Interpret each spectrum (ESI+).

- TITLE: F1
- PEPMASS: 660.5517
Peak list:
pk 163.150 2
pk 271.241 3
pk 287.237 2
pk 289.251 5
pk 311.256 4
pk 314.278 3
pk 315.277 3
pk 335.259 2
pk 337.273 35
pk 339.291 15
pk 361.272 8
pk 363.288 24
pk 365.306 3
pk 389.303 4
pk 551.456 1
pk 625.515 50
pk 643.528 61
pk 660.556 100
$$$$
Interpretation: Tentative composition C41H72NO5+. The selected precursor is its M+2 isotope peak. It comes off at 7.5 min.

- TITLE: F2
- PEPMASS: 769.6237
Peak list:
pk 184.073 100 [C5H15NO4P+]
pk 185.078 6
pk 340.295 3
pk 579.527 4
pk 580.539 30
pk 597.484 6
pk 626.519 8
pk 627.526 7
pk 628.530 49
pk 710.487 4
pk 721.472 6
pk 731.609 4 [C41H84N2O6P+ (loss of C3H2)]
pk 732.613 6
pk 752.557 4
pk 753.589 8 [C43H82N2O6P+ (loss of CH4)]
pk 754.595 7
pk 758.568 58
pk 759.569 6
$$$$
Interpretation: Tentative composition C44H86N2O6P+. (p = 0.53). It comes off at 6.6 min.

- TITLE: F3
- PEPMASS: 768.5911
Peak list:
pk 184.073 15 [C5H15NO4P+]
pk 341.305 3 [C21H41O3+]
pk 627.533 33 [C41H71O4+]
pk 709.512 1
pk 750.622 1
pk 768.581 100
$$$$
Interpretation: Probably PC O-36:4, C44H82NO7P, as [M+H]+. (p = 0.82). It comes off at 7.2 min.

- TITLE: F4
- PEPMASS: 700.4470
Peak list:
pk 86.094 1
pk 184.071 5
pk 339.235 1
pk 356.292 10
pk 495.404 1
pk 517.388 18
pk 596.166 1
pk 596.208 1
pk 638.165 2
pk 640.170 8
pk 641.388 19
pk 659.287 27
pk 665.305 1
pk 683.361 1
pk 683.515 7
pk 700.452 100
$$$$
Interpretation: Tentative composition C35H68NNaO9P+. This ion alone may not settle the call. It comes off at 3.2 min.

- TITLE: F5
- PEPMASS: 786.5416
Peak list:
pk 86.098 4
pk 125.000 10 [C2H6O4P+]
pk 184.073 100 [C5H15NO4P+]
pk 184.856 2
pk 184.962 5
pk 185.168 3
pk 502.329 3
pk 524.371 7
pk 603.534 3
pk 784.085 17
$$$$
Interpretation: A weak lead: PC O-38:9, C46H76NO7P, [M+H]+. (p = 0.61). It comes off at 7.2 min.

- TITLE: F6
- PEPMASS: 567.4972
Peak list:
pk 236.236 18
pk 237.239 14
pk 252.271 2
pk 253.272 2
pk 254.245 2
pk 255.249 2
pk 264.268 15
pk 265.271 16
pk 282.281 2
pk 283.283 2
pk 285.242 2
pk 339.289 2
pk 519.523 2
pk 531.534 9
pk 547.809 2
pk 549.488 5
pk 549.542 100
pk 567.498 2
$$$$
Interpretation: Composition C35H67O5+; not identified further. Some main peaks are unassigned, so the spectrum may be mixed. It comes off at 7.4 min.

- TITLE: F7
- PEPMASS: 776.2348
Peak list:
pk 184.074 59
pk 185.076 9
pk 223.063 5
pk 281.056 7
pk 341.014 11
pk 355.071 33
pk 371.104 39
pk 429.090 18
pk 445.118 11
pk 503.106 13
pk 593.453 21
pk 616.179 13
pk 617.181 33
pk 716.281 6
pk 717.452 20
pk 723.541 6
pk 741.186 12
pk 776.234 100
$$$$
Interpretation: Likely siloxane background ion. A better scan would help confirm this. (p = 0.93). It comes off at 5.5 min.

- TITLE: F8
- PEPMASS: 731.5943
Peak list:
pk 184.074 6
pk 219.178 3
pk 282.281 3
pk 339.272 6
pk 393.295 8 [C19H41N2O6+]
pk 393.331 3 [C20H45N2O5+]
pk 394.299 10 [C26H38N2O+•]
pk 394.345 3
pk 414.300 81 [C26H40NO3+]
pk 432.306 4
pk 671.458 4
pk 671.498 6
pk 675.321 6
pk 696.557 33 [C44H74NO5+ (loss of H2O + NH3)]
pk 713.485 59
pk 714.499 4
pk 714.544 3
pk 731.594 100 [C44H79N2O6+ (precursor)]
$$$$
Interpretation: Tentative composition C44H79N2O6+. (p = 0.66). It comes off at 4.4 min.
Candidates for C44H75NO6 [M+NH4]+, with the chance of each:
CCCCCCCCC=CCCCCCCCC(=O)OC1CCC2(C)C(CCC3C2CC(O)C2(C)C(C(C)CCC(=O)NCC(=O)O)CCC32)C1 (in silico) 13%
not listed 87%

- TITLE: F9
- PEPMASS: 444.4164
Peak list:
pk 81.070 19 [C6H9+]
pk 95.087 15
pk 109.102 15 [C8H13+]
pk 121.103 16
pk 123.117 15 [C9H15+]
pk 135.117 28 [C10H15+]
pk 137.132 19 [C10H17+]
pk 147.117 13 [C11H15+]
pk 149.133 18 [C11H17+]
pk 161.132 15 [C12H17+]
pk 163.148 15 [C12H19+]
pk 185.117 16
pk 189.163 16 [C14H21+]
pk 191.179 45 [C14H23+]
pk 217.193 14
pk 409.382 90 [C30H49+ (loss of H2O + NH3)]
pk 427.387 24
pk 444.421 100 [C30H54NO+ (precursor)]
$$$$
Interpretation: C30H54NO+; most likely C30H50O as [M+NH4]+. No structure assigned. (p = 0.85). It comes off at 6.7 min.

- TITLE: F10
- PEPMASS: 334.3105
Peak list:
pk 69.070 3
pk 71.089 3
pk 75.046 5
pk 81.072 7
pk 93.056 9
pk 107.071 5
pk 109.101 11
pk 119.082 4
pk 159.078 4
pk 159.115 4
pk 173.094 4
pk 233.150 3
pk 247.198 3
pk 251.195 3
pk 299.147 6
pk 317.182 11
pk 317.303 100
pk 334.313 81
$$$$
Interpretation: Fragments with one fitting formula: 109.101 C8H13+, 107.071 C4H11O3+. It comes off at 3.3 min.

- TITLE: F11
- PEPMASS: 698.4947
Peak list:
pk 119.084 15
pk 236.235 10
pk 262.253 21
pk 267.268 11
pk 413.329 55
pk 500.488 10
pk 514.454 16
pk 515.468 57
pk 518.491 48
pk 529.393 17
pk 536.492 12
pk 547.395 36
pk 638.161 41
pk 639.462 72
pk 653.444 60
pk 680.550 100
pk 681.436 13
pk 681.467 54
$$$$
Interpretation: Losses from the precursor: NH3 to 681.467. It comes off at 5.7 min.

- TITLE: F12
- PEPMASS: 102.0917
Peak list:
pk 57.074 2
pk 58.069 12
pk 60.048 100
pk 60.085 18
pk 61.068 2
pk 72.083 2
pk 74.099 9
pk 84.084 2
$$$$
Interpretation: Tentative composition C5H12NO+. Some main peaks are unassigned, so the spectrum may be mixed. It comes off at 5.1 min.

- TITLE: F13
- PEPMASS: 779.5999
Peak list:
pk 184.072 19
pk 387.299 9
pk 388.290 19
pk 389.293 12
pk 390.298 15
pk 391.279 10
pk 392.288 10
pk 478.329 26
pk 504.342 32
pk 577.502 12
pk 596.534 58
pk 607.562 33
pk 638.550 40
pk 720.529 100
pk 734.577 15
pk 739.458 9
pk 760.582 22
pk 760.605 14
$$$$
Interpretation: Losses from the precursor: CH3NO to 734.577, C3H9N to 720.529. It comes off at 6.8 min.

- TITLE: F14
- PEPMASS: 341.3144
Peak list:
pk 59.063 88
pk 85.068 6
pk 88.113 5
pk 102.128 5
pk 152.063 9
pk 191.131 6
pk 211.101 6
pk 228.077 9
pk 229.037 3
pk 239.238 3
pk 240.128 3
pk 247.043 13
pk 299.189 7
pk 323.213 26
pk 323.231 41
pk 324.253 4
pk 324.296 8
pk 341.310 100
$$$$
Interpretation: Fragments with one fitting formula: 102.128 C6H16N+, 88.113 C5H14N+. It comes off at 3.0 min.

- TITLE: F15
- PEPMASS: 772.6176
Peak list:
pk 184.073 20 [C5H15NO4P+]
pk 631.564 14 [C41H75O4+]
pk 772.617 100 [C44H87NO7P+ (precursor)]
$$$$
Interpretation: C44H87NO7P+; most likely C44H86NO7P as [M+H]+. No structure assigned. (p = 0.96). It comes off at 7.5 min.

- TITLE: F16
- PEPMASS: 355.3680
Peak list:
pk 55.058 2
pk 57.074 2
pk 69.072 4
pk 81.072 2
pk 83.087 3
pk 95.086 2
pk 97.102 3
pk 109.101 2
pk 111.117 2
pk 121.101 3
pk 135.116 4 [C10H15+]
pk 149.132 4
pk 163.148 2
pk 240.232 2
pk 303.305 17
pk 321.316 28
pk 338.341 100 [C22H44NO+ (loss of NH3)]
pk 355.369 6 [C22H47N2O+ (precursor)]
$$$$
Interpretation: Tentative composition C22H47N2O+. (p = 0.81). It comes off at 4.5 min.

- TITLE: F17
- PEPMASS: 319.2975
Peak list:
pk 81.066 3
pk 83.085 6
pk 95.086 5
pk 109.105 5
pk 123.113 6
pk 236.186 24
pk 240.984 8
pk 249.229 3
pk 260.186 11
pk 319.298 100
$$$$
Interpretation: Fragments with one fitting formula: 95.086 C7H11+, 83.085 C6H11+. It comes off at 3.8 min.

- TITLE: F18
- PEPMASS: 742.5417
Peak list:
pk 184.072 12 [C9H12O4+•]
pk 433.150 1
pk 558.498 2 [C37H66O3+•]
pk 559.489 8
pk 559.532 2 [C34H71O5+]
pk 580.548 1 [C40H70NO+]
pk 601.517 1 [C39H69O4+]
pk 627.545 2
pk 682.489 1
pk 683.482 14
pk 693.455 1
pk 695.445 1
pk 712.536 1
pk 730.528 2
pk 730.558 3
pk 731.555 4
pk 732.550 1
pk 742.543 100 [C41H77NO8P+ (precursor)]
$$$$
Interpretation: Tentative composition C41H77NO8P+. This ion alone may not settle the call. (p = 0.63). It comes off at 5.7 min.

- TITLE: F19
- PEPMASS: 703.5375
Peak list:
pk 59.060 1
pk 184.075 48 [C5H15NO4P+]
pk 367.274 2
pk 420.203 5
pk 420.220 2
pk 434.255 2
pk 602.335 1
pk 629.430 12
pk 630.428 7
pk 643.449 3
pk 667.515 27 [C38H72N2O5P+ (loss of 2 H2O)]
pk 668.470 6
pk 685.536 1
pk 686.507 3
pk 703.534 100 [C38H76N2O7P+ (precursor)]
$$$$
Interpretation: C38H76N2O7P+; most likely C38H72NO7P as [M+NH4]+. No structure assigned. (p = 0.73). It comes off at 3.2 min.

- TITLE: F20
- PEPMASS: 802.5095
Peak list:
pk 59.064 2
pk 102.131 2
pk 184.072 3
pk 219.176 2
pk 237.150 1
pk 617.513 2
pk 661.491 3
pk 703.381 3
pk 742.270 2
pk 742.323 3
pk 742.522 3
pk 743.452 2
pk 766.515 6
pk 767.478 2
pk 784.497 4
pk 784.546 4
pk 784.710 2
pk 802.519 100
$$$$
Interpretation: Losses from the precursor: C2H8NO4P to 661.491. It comes off at 4.1 min.

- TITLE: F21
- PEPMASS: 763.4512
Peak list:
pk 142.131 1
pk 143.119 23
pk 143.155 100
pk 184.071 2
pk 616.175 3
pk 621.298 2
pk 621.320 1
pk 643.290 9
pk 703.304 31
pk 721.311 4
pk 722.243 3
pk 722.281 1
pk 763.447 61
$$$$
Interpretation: Fragments with one fitting formula: 143.155 C8H19N2+, 143.119 C7H15N2O+. It comes off at 4.7 min.

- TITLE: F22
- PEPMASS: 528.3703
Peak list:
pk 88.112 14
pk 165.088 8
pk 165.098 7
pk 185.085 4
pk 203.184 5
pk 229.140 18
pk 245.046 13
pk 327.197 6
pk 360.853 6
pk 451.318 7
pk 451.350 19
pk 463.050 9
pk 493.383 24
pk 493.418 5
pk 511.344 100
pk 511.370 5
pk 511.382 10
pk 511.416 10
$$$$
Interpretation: Losses from the precursor: NH3 to 511.344. Fragments with one fitting formula: 88.112 C5H14N+. It comes off at 3.6 min.

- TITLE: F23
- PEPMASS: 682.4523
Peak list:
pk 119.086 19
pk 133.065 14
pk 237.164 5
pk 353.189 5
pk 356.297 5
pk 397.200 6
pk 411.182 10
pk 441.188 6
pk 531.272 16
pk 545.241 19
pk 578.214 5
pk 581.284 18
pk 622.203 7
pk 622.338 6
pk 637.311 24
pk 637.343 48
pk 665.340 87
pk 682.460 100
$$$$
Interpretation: Fragments with one fitting formula: 119.086 C9H11+. It comes off at 3.4 min.

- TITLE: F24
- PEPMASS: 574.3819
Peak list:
pk 88.112 1
pk 104.109 3
pk 146.984 1
pk 279.236 1
pk 369.335 5 [C23H45O3+]
pk 425.314 1
pk 473.343 1
pk 515.310 33 [C25H49NaO7P+ (loss of C3H9N)]
pk 521.468 1
pk 556.432 1
pk 557.455 4
pk 574.382 100 [C28H58NNaO7P+ (precursor)]
$$$$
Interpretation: C28H58NNaO7P+; most likely C28H58NO7P as [M+Na]+. No structure assigned. (p = 0.83). It comes off at 3.4 min.

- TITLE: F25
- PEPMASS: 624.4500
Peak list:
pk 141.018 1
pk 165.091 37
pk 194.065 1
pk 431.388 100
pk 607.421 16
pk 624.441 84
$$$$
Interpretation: Tentative formulas, best first: C35H62NO8+ (score 0.36, explains 100%). It comes off at 3.1 min.

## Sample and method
Organism or sample type: Homo sapiens
Clinical group: Sudden Infant Death Syndrome
Material: postmortem serum
Method: positive mode
Project: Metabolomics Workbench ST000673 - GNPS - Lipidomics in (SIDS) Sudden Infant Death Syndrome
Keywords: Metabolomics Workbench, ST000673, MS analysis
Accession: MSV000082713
